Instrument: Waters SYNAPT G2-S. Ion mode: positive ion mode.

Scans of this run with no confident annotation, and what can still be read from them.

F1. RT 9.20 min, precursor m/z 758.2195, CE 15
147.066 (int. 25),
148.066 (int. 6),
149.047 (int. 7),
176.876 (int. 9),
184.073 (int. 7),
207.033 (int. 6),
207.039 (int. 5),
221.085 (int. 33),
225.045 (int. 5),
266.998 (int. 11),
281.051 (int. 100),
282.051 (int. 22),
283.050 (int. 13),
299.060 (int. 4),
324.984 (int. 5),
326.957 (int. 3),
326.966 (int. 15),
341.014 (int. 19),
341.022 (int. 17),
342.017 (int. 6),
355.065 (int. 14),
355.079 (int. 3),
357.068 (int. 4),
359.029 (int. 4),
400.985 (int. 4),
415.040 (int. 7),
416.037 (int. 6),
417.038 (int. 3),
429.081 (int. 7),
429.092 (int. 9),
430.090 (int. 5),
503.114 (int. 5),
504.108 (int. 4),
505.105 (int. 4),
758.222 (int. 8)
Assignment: Likely siloxane background ion.

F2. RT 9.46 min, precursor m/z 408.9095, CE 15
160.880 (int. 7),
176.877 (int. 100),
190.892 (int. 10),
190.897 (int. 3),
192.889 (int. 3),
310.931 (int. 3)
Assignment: Likely inorganic or metal-containing ion.

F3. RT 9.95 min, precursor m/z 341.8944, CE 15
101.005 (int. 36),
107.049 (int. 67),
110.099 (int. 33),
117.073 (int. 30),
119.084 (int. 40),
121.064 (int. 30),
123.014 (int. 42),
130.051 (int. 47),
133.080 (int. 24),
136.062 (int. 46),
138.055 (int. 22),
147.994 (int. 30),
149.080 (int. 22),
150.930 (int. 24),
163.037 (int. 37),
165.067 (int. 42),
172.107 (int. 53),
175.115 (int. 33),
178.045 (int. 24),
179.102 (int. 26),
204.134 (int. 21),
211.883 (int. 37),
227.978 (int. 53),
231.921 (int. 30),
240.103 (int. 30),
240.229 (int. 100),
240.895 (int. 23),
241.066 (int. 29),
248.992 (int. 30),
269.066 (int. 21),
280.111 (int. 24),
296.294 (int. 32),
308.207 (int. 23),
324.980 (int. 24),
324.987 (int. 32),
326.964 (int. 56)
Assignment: Fragments with one fitting formula: 136.062 C5H6N5+, 130.051 C5H8NO3+. Possible markers: 136.062 (protonated adenine). Formula: undetermined. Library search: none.

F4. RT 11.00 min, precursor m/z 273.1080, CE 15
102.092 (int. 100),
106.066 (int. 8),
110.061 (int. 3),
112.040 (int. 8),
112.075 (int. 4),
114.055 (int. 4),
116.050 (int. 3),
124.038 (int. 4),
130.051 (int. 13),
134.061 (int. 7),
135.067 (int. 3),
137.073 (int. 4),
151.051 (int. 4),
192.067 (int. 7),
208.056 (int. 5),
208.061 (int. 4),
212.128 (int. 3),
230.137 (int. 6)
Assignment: Fragments with one fitting formula: 112.040 C5H6NO2+, 106.066 C7H8N+, 102.092 C5H12NO+. Formula candidates: C11H17N2O6+ 0.40. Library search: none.

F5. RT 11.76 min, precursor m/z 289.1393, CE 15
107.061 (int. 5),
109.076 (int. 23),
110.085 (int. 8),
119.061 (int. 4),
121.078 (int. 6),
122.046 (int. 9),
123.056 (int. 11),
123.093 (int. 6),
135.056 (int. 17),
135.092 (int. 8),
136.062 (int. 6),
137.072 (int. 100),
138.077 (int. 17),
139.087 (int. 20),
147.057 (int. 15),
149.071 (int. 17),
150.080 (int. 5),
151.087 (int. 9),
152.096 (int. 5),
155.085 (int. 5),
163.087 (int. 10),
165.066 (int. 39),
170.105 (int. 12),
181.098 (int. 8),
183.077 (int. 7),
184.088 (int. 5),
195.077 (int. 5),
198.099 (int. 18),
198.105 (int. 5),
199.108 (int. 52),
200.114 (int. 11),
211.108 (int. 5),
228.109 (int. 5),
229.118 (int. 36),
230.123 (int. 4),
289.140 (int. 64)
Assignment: Precursor loses C6H12O6 to 109.076. Fragments with one fitting formula: 151.087 C8H11N2O+, 139.087 C7H11N2O+, 137.072 C7H9N2O+, 135.092 C8H11N2+, 123.056 C6H7N2O+, 109.076 C6H9N2+, 107.061 C6H7N2+. Formula: undetermined. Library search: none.

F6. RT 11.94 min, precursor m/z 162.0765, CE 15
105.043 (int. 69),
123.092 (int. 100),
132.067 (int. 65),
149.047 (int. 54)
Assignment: Composition C6H12NO4+; not identified further. Possibly formed in the source.

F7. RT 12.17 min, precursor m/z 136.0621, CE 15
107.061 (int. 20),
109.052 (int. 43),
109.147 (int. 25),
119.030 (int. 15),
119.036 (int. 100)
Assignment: Composition C5H6N5+; not identified further. This scan alone may not settle the call.

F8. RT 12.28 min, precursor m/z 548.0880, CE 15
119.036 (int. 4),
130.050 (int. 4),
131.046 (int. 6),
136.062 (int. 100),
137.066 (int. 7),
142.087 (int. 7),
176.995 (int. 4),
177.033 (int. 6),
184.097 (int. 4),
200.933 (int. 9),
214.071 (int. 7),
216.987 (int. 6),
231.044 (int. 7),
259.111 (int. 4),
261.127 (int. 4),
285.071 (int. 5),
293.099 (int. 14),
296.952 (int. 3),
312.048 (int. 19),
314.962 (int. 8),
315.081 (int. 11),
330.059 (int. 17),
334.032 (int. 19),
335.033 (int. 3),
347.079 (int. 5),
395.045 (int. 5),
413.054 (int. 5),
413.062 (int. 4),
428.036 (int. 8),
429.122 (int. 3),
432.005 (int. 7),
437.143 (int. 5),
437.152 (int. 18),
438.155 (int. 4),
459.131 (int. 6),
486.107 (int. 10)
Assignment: Fragments with one fitting formula: 142.087 C7H12NO2+, 136.062 C5H6N5+. Possible markers: 136.062 (protonated adenine). Formula: undetermined. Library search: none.

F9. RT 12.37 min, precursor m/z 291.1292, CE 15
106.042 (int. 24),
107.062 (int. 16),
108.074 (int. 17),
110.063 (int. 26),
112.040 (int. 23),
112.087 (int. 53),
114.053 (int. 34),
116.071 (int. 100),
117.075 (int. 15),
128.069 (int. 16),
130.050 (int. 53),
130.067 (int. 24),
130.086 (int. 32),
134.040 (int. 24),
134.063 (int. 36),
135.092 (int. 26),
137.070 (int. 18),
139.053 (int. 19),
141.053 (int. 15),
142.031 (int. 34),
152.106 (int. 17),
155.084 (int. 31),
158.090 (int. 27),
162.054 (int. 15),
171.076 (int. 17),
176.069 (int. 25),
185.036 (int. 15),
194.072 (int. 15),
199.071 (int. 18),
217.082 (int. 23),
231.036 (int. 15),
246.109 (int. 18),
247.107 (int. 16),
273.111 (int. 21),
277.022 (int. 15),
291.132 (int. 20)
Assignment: Best ion formula, uncertain: C10H19N4O6+. This scan alone may not settle the call.

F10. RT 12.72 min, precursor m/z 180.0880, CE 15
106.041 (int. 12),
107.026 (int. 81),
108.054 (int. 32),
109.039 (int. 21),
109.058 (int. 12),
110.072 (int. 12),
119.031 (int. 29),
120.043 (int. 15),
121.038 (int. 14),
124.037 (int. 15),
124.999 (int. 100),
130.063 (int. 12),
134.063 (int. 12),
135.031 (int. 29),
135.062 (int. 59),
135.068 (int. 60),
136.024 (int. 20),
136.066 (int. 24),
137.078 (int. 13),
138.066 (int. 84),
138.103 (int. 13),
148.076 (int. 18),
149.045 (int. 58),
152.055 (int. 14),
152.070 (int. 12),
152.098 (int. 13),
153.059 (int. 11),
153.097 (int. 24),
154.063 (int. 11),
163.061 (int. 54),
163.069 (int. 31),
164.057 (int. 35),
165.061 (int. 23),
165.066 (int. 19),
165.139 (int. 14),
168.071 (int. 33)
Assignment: Best ion formula, uncertain: C7H10N5O+. This scan alone may not settle the call. Much of the strong signal is not assigned to this ion.

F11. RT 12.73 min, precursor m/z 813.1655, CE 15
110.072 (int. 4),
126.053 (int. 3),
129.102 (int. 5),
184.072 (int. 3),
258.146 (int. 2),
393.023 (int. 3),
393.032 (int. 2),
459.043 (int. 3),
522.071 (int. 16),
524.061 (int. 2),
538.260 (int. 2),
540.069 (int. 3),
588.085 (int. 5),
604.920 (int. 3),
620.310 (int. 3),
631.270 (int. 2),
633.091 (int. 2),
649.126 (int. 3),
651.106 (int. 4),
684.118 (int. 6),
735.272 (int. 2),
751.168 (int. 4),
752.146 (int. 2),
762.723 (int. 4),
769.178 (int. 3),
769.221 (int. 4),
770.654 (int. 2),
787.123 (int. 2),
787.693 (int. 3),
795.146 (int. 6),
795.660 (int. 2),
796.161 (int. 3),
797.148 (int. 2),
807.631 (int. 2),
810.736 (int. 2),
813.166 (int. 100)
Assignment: Formula: undetermined. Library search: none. The spectrum may be mixed.

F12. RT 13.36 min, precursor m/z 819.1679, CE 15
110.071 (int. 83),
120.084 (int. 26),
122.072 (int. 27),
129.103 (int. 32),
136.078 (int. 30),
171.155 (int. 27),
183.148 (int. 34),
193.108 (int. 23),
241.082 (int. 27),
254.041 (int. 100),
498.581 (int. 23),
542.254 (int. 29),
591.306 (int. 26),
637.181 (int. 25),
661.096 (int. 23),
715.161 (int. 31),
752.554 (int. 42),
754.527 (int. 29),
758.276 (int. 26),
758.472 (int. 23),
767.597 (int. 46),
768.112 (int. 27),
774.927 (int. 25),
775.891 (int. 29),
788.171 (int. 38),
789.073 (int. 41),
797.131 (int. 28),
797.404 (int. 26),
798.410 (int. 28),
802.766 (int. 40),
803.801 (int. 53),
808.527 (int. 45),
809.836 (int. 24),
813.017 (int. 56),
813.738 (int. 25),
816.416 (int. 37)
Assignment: Fragments with one fitting formula: 129.103 C6H13N2O+, 110.071 C5H8N3+. Possible markers: 110.071 (histidine immonium). Formula: undetermined. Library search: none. The spectrum may be mixed.

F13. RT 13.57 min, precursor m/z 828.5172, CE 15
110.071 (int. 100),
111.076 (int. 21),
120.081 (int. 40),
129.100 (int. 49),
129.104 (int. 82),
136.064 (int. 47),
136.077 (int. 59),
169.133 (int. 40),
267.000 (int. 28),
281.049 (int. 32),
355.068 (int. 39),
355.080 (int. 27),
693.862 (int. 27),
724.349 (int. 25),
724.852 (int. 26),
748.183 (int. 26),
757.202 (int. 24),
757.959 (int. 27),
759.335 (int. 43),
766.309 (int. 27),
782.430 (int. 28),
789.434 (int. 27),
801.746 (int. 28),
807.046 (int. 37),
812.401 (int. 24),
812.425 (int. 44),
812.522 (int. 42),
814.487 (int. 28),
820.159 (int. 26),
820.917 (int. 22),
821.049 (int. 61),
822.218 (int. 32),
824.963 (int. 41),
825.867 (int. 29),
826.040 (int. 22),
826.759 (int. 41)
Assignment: Fragments with one fitting formula: 136.077 C8H10NO+, 120.081 C8H10N+, 110.071 C5H8N3+. Possible markers: 136.077 (tyrosine immonium), 120.081 (phenylalanine immonium), 110.071 (histidine immonium). Formula: undetermined. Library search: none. The spectrum may be mixed.

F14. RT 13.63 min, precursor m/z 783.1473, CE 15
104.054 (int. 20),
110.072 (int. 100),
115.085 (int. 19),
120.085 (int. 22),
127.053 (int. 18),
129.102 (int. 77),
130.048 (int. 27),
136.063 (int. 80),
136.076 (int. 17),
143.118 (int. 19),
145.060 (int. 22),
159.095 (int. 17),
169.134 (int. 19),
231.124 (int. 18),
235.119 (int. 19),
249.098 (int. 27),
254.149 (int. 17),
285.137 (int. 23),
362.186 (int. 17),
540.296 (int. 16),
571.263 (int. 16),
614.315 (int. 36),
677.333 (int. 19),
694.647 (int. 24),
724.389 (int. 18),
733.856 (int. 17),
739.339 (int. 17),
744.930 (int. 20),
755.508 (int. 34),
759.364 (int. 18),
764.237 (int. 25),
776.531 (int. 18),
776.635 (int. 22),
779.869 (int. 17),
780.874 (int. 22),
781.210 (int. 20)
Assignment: Fragments with one fitting formula: 169.134 C9H17N2O+, 143.118 C7H15N2O+, 136.076 C8H10NO+. Possible markers: 136.076 (tyrosine immonium). Formula: undetermined. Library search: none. The spectrum may be mixed.

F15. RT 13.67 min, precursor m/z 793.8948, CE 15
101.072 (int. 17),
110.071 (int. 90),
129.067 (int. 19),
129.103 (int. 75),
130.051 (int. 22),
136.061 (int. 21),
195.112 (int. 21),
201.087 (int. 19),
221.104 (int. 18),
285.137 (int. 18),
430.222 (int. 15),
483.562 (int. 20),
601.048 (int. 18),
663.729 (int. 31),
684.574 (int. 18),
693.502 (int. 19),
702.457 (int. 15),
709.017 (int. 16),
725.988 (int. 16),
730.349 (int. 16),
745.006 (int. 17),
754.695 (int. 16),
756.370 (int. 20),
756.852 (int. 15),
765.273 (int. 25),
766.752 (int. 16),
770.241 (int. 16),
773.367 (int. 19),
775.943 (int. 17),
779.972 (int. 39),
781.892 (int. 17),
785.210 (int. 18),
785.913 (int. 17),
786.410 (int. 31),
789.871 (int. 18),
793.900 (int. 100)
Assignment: Fragments with one fitting formula: 130.051 C5H8NO3+, 129.103 C6H13N2O+, 110.071 C5H8N3+, 101.072 C4H9N2O+. Possible markers: 110.071 (histidine immonium). Formula: undetermined. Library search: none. The spectrum may be mixed.

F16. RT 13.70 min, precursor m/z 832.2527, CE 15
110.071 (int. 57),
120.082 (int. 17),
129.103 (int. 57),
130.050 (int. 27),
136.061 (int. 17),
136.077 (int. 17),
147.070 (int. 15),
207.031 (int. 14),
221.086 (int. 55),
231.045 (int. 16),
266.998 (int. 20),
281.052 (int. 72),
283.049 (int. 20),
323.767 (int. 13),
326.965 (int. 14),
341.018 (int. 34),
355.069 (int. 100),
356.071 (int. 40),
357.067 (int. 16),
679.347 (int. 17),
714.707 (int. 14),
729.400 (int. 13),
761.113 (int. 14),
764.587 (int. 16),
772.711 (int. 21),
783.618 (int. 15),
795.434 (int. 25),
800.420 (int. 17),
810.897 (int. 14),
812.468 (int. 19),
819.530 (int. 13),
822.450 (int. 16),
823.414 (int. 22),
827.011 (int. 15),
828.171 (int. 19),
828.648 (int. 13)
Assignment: Fragments with one fitting formula: 130.050 C5H8NO3+, 129.103 C6H13N2O+, 110.071 C5H8N3+. Possible markers: 110.071 (histidine immonium). Formula: undetermined. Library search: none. The spectrum may be mixed.
